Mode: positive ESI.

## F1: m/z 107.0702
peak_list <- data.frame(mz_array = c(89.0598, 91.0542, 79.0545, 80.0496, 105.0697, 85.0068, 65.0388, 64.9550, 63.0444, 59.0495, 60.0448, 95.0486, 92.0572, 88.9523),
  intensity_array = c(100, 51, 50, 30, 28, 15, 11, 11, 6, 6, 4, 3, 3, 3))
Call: Likely Diethylene glycol, OCCOCCO (C4H10O3, [M+H]+). RT = 3.0 min

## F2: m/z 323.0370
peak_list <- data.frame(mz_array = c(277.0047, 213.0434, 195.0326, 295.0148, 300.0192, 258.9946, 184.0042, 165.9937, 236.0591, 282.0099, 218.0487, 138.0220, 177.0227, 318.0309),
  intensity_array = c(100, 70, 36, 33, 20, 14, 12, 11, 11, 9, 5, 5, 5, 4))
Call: Likely calcium adduct ion: CaC12H15N2O4S+. RT = 3.1 min

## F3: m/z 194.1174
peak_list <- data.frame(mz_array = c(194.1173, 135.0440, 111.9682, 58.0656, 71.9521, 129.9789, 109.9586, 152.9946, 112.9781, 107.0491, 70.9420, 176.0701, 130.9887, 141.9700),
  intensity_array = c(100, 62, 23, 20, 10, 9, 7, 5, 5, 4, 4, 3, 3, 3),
  ann = c("C11H16NO2+ (precursor)", "C8H7O2+ loss of C3H9N", NA, "C3H8N+ loss of C8H8O2", NA, NA, NA, NA, NA, "C7H7O+ loss of C4H9NO", NA, NA, NA, NA))
Call: C11H16NO2+; most likely C11H16NO2 as [M]+. No structure assigned. RT = 2.7 min.
Structure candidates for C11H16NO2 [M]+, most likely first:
  (4-carboxyphenyl)methyl-trimethylazanium, C[N+](C)(C)Cc1ccc(C(=O)O)cc1, p=48%
  (3-carboxyphenyl)methyl-trimethylazanium, C[N+](C)(C)Cc1cccc(C(=O)O)c1, p=3%
  something else, p=49%

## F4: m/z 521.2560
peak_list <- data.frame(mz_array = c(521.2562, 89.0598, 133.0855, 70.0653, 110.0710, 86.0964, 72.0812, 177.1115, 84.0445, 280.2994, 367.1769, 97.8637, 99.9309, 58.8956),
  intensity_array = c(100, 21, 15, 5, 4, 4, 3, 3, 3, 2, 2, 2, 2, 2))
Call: Low-mass fragments fit 110.0710 C5H8N3+, 89.0598 C4H9O2+, 86.0964 C5H12N+, 84.0445 C4H6NO+, 72.0812 C4H10N+, 70.0653 C4H8N+. RT = 2.7 min

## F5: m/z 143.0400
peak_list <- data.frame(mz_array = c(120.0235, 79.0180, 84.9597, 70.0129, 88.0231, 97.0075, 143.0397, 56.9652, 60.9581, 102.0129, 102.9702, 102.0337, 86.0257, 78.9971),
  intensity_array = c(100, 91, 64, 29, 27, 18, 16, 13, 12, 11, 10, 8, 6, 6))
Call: Not annotated. RT = 2.8 min

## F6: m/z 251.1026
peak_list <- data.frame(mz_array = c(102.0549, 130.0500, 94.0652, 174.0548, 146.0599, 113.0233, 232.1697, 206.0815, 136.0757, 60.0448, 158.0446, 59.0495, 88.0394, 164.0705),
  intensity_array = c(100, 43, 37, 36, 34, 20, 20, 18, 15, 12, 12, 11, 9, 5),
  ann = c("C4H8NO2+ loss of C8H7NO2", "C5H8NO3+ loss of C7H7NO", "C6H8N+ loss of C6H7NO4", "C10H8NO2+ loss of C2H7NO2", "C9H8NO+ loss of C3H7NO3", "C5H5O3+ loss of C7H10N2O", NA, "C11H12NO3+ loss of CH3NO", "C8H10NO+ loss of C4H5NO3", "C2H6NO+ loss of C10H9NO3", "C6H8NO4+ loss of C6H7N", "C3H7O+ loss of C9H8N2O3", "C3H6NO2+ loss of C9H9NO2", "C9H10NO2+ loss of C3H5NO2"))
Call: [M+H]+ of C12H14N2O4; a weak lead is methyl 4-(2-aminophenyl)-2-formamido-4-oxobutanoate, COC(=O)C(CC(=O)c1ccccc1N)NC=O or something close to it. Class: Carboxylic acids and derivatives. RT = 3.1 min.
Structure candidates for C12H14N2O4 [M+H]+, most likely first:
  methyl 4-(2-aminophenyl)-2-formamido-4-oxobutanoate, COC(=O)C(CC(=O)c1ccccc1N)NC=O, p=34%
  something else, p=66%

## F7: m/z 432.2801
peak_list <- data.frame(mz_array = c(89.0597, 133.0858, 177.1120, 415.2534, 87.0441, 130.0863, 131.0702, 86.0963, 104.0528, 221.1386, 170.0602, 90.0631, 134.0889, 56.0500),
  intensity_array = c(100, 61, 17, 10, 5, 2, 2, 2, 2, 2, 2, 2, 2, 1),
  ann = c("C4H9O2+ from *CCOCCO", "C6H13O3+ from *CCOCCOCCO", "C8H17O4+ from *CCOCCOCCOCCO", "C18H39O10+ loss of NH3", "C4H7O2+", NA, NA, NA, NA, NA, NA, NA, NA, NA))
Call: Likely Nonaethylene glycol, OCCOCCOCCOCCOCCOCCOCCOCCOCCO (C18H38O10, [M+NH4]+). Class: Organooxygen compounds. RT = 2.6 min.
Structure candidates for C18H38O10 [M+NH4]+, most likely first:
  Nonaethylene glycol, OCCOCCOCCOCCOCCOCCOCCOCCOCCO, p=88%
  something else, p=12%

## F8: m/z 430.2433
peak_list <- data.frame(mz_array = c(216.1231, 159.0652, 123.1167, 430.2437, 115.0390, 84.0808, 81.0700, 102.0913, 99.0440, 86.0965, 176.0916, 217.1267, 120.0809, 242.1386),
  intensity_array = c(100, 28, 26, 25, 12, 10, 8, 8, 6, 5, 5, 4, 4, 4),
  ann = c("C10H18NO4+", "C7H11O4+ from *CCOC(=O)CCC(=O)OC", "C9H15+", "C21H36NO8+ (precursor)", "C5H7O3+ from *C(=O)CCC(=O)OC", "C5H10N+ tetrahydropyridinium (piperidine type)", "C6H9+", "C5H12NO+", "C5H7O2+", "C5H12N+", "C7H14NO4+", NA, "C8H10N+", NA))
Call: Likely COC(=O)CCC(=O)OCCN1C(C)(C)CC(OC(=O)CCC(=O)OC)CC1(C)C (C21H35NO8, [M+H]+). RT = 3.1 min.
Structure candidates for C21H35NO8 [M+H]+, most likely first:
  COC(=O)CCC(=O)OCCN1C(C)(C)CC(OC(=O)CCC(=O)OC)CC1(C)C, p=78%
  something else, p=22%

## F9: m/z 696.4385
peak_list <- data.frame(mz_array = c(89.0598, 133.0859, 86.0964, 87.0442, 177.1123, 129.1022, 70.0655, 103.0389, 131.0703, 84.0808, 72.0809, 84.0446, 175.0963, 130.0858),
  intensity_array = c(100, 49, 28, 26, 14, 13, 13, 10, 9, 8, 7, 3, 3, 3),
  ann = c("C4H9O2+", "C6H13O3+", NA, "C4H7O2+", "C8H17O4+", NA, NA, "C4H7O3+", "C6H11O3+", NA, NA, NA, NA, NA))
Call: Tentative composition C30H66NO16+. RT = 3.2 min

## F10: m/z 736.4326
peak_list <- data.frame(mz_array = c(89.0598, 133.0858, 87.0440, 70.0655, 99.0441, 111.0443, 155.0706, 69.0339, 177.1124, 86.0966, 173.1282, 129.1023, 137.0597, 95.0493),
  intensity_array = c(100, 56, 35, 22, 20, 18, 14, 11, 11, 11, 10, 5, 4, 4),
  ann = c("C4H9O2+", "C6H13O3+", "C4H7O2+", NA, "C5H7O2+", "C6H7O2+", "C8H11O3+", "C4H5O+", "C8H17O4+", NA, NA, NA, "C8H9O2+", NA))
Call: Tentative composition C32H66NO17+. RT = 3.2 min

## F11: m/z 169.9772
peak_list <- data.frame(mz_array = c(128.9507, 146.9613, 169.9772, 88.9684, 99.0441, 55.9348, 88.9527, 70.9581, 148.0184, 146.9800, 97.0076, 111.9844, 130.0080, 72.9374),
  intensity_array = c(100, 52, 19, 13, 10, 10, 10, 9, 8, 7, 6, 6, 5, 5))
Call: Reads as inorganic or metal-containing ion. RT = 2.6 min

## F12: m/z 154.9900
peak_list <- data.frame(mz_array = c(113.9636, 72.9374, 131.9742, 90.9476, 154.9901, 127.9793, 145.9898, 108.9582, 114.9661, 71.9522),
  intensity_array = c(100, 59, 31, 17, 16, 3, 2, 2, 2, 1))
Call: Reads as inorganic or metal-containing ion. RT = 2.9 min

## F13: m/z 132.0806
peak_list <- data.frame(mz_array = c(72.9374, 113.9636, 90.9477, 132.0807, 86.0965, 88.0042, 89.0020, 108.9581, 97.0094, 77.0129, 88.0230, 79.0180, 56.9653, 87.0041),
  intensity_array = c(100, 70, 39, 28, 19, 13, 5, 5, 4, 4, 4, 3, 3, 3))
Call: Tentative composition C9H10N+. Some main peaks are unassigned, so the spectrum may be mixed. RT = 2.7 min

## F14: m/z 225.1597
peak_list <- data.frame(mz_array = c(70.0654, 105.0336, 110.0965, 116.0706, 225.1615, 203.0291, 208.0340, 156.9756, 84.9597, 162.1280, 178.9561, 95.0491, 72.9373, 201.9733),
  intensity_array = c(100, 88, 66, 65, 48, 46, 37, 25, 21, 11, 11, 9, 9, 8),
  ann = c("C4H8N+ loss of C8H13NO2", "C7H5O+ loss of C5H16N2O", "C7H12N+ loss of C5H9NO2", "C5H10NO2+ loss of C7H11N", "C12H21N2O2+ (precursor)", NA, NA, NA, NA, "C11H16N+ loss of CH5NO2", NA, "C6H7O+ loss of C6H14N2O", NA, NA))
Call: C12H21N2O2+; most likely C12H20N2O2 as [M+H]+. No structure assigned. RT = 2.9 min

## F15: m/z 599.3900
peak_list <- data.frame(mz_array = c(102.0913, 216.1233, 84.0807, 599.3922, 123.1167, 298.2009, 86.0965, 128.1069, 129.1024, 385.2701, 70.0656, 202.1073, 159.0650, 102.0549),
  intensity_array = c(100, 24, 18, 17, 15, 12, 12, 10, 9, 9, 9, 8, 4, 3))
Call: Low-mass fragments fit 129.1024 C6H13N2O+, 128.1069 C7H14NO+, 123.1167 C9H15+, 102.0913 C5H12NO+, 86.0965 C5H12N+, 84.0807 C5H10N+, 70.0656 C4H8N+. Formula candidates: C31H55N2O9+ (score 0.45, explains 93%). RT = 2.7 min

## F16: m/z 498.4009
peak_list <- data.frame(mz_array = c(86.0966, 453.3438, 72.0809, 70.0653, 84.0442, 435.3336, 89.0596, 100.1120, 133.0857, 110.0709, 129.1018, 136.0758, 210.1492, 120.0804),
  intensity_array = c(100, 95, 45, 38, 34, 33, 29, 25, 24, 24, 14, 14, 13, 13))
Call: Neutral losses: C2H7N to 453.3438. Low-mass fragments fit 136.0758 C8H10NO+, 133.0857 C6H13O3+, 120.0804 C8H10N+, 110.0709 C5H8N3+, 100.1120 C6H14N+, 89.0596 C4H9O2+, 86.0966 C5H12N+, 84.0442 C4H6NO+, 72.0809 C4H10N+, 70.0653 C4H8N+. RT = 3.0 min

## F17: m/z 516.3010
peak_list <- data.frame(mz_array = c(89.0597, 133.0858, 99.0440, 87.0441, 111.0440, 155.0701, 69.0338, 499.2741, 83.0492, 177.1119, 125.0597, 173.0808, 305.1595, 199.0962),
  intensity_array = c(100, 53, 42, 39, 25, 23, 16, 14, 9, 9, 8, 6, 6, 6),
  ann = c("C4H9O2+", "C6H13O3+", "C5H7O2+", "C4H7O2+", "C6H7O2+", "C8H11O3+", "C4H5O+", "C22H43O12+ loss of NH3", "C5H7O+", "C8H17O4+", "C7H9O2+", "C8H13O4+", NA, "C10H15O4+"))
Call: Tentative composition C22H46NO12+. RT = 2.7 min.
Structure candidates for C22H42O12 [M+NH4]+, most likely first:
  OCCOCCOCCOCCOC1COC2C(OCCOCCOCCOCCO)COC12, p=28%
  O=C(CCCCC(=O)OCCOCCOCCOCCO)OCCOCCOCCOCCO, p=6%
  OCCOCCOCCOCCOCCOC1COC2C(OCCOCCOCCO)COC12 (in silico), p=3%
  something else, p=63%

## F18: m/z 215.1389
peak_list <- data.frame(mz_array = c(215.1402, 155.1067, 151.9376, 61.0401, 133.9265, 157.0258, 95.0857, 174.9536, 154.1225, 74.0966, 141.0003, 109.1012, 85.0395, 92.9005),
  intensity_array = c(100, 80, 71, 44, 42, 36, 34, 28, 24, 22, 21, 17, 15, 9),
  ann = c("C10H19N2O3+ (precursor)", "C9H15O2+ loss of CH4N2O", NA, NA, NA, NA, "C7H11+ loss of C3H8N2O3", NA, "C9H16NO+ loss of CH3NO2", "C4H12N+ loss of C6H7NO3", NA, "C8H13+ loss of C2H6N2O3", "C3H5N2O+ loss of C7H14O2", NA))
Call: Tentatively Dethiobiotin, CC1NC(=O)NC1CCCCCC(=O)O (C10H18N2O3, [M+H]+). A better scan would help confirm this. RT = 2.6 min.
Structure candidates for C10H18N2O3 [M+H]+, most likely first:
  Dethiobiotin, CC1NC(=O)NC1CCCCCC(=O)O, p=55%
  something else, p=45%

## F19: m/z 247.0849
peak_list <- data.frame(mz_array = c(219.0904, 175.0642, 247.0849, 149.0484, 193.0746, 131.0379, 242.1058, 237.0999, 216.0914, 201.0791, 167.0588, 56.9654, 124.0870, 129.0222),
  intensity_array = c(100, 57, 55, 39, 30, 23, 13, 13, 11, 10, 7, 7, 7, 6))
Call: Likely calcium adduct ion: CaC9H19O5+. RT = 3.0 min

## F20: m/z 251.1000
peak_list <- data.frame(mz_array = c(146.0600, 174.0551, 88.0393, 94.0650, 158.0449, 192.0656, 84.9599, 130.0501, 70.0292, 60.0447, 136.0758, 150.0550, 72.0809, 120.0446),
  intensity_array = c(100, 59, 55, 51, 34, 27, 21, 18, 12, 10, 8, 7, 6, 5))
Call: Low-mass fragments fit 158.0449 C6H8NO4+, 136.0758 C8H10NO+, 130.0501 C5H8NO3+, 94.0650 C6H8N+, 88.0393 C3H6NO2+, 72.0809 C4H10N+, 70.0292 C3H4NO+, 60.0447 C2H6NO+. Formula candidates: C10H16N2NaO4+ (score 0.11, explains 86%). RT = 2.5 min

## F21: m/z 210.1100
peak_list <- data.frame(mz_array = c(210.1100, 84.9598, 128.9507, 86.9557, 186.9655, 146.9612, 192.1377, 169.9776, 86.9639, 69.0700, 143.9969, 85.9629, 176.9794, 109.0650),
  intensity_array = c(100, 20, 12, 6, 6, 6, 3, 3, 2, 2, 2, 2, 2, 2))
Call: The ion is C9H17NNaO3+. This ion alone may not settle the call. RT = 2.6 min

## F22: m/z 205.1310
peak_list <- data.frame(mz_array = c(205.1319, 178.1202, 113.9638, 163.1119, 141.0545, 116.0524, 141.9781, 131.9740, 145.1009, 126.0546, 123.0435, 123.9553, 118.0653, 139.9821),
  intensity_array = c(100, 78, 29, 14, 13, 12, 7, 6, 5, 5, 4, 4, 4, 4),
  ann = c("C10H18N2NaO+ (precursor)", "C9H17NNaO+ loss of HCN", NA, NA, NA, NA, NA, NA, NA, NA, NA, NA, "C8H8N+ loss of C2H10NNaO", NA))
Call: The ion is C10H18N2NaO+. A better scan would help confirm this. RT = 3.4 min

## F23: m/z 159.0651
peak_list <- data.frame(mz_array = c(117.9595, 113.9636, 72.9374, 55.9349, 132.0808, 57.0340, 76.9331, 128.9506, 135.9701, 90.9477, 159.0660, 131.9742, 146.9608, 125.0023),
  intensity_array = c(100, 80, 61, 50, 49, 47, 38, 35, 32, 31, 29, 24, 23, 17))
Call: Tentative composition C7H11O4+. The call may need more than this one scan. Some main peaks are unassigned, so the spectrum may be mixed. RT = 2.9 min

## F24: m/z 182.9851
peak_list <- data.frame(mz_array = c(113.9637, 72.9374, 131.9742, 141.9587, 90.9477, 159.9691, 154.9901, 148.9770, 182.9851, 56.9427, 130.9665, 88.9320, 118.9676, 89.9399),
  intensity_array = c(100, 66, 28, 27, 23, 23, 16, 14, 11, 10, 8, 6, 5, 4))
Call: Reads as inorganic or metal-containing ion. RT = 3.1 min

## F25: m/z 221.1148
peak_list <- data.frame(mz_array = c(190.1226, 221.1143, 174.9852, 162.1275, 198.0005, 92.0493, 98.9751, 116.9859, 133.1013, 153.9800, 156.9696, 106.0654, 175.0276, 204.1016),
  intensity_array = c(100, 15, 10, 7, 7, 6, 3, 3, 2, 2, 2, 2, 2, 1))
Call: Unknown. RT = 2.9 min

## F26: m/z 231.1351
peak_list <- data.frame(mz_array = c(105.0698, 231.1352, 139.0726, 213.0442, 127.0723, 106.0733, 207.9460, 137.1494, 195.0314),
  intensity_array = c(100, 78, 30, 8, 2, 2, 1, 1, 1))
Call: Tentatively 2-N-[(2-methylphenyl)methyl]-1,3,5-triazine-2,4,6-triamine, Cc1ccccc1CNc1nc(N)nc(N)n1 (C11H14N6, [M+H]+). Class: Benzene and substituted derivatives. RT = 2.7 min.
Structure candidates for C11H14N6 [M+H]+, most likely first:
  2-N-[(2-methylphenyl)methyl]-1,3,5-triazine-2,4,6-triamine, Cc1ccccc1CNc1nc(N)nc(N)n1, p=51%
  2-N-[(4-methylphenyl)methyl]-1,3,5-triazine-2,4,6-triamine, Cc1ccc(CNc2nc(N)nc(N)n2)cc1, p=4%
  something else, p=45%

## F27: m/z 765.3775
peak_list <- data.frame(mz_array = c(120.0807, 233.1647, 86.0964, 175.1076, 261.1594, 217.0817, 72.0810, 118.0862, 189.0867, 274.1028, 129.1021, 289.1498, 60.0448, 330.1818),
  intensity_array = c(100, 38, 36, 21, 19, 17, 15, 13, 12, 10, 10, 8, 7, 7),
  ann = c("C8H10N+", "C14H21N2O+", "C5H12N+", "C7H15N2O3+", "C15H21N2O2+", "C8H13N2O5+", "C4H10N+", "C5H12NO2+", "C7H13N2O4+", "C10H16N3O6+", "C6H13N2O+", "C11H21N4O5+", "C2H6NO+", "C18H24N3O3+"))
Call: C34H53N8O12+; most likely C34H52N8O12 as [M+H]+. No structure assigned. RT = 2.8 min

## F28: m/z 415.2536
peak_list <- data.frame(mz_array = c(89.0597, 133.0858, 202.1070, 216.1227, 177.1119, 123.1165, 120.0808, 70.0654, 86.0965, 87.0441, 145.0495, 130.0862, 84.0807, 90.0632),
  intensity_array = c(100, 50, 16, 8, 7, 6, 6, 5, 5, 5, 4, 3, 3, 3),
  ann = c("C4H9O2+ from *CCOCCO", "C6H13O3+ from *CCOCCOCCO", NA, NA, "C8H17O4+ from *CCOCCOCCOCCO", "C9H15+", NA, NA, NA, "C4H7O2+", NA, NA, NA, NA))
Call: Likely Nonaethylene glycol, OCCOCCOCCOCCOCCOCCOCCOCCOCCO (C18H38O10, [M+H]+). RT = 2.6 min.
Structure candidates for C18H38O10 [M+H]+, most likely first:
  Nonaethylene glycol, OCCOCCOCCOCCOCCOCCOCCOCCOCCO, p=73%
  something else, p=27%

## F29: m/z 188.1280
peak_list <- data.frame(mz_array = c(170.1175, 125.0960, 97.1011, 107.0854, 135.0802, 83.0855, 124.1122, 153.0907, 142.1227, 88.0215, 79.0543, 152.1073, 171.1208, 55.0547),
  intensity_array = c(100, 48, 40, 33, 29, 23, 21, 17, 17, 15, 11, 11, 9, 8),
  ann = c("C9H16NO2+ loss of H2O", "C8H13O+ loss of CH5NO2", "C7H13+ loss of C2H5NO3", "C8H11+ loss of CH7NO3", "C9H11O+ loss of 2 H2O + NH3", "C6H11+ loss of C3H7NO3", "C8H14N+ loss of CH2O2 + H2O", "C9H13O2+ loss of H2O + NH3", "C8H16NO+ loss of CH2O2", NA, "C6H7+ loss of C3H11NO3", "C9H14NO+ loss of 2 H2O", NA, "C4H7+ loss of C5H11NO3"))
Call: Tentatively 9-amino-9-oxononanoic acid, NC(=O)CCCCCCCC(=O)O (C9H17NO3, [M+H]+). RT = 2.6 min.
Structure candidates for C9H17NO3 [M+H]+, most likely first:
  9-amino-9-oxononanoic acid, NC(=O)CCCCCCCC(=O)O, p=52%
  8-amino-7-oxononanoic acid, CC(N)C(=O)CCCCCC(=O)O, p=7%
  8-amino-2-methyl-8-oxooctanoic acid, CC(CCCCCC(N)=O)C(=O)O, p=5%
  something else, p=36%

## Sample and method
Source: Mus musculus
MS platform: Q Exactive
Extract: methanol-water (4:1)
Method: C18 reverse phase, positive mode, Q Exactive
Treatment: control (no sleep deprivation)
Material: serum
Strain: C57BL/6N
Health: healthy
Project: ONR Primary - plasma
Repository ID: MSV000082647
